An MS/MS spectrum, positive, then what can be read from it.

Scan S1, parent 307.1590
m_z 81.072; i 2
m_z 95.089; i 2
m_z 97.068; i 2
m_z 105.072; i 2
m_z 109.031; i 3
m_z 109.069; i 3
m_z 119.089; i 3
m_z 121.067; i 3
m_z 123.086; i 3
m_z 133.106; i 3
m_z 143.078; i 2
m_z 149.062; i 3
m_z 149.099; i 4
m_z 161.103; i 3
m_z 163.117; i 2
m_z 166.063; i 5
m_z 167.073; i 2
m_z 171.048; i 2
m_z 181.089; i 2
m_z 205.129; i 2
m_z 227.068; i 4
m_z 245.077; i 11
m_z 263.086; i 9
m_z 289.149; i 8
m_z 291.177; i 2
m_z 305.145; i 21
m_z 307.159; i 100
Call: Precursor loses H2O to 289.149, C6H10O4 to 161.103. By mass alone: 81.072 C6H9+. No formula scored well. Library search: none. tR 3.5 min.

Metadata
Organism: Homo sapiens
Mass spectrometer: maXis
Preparation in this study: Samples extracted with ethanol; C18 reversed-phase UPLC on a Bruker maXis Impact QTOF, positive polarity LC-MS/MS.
Clinical group: healthy late preterm infant
Method: C18 RP-UPLC maXis Impact positive mode
Material: oral cavity swab
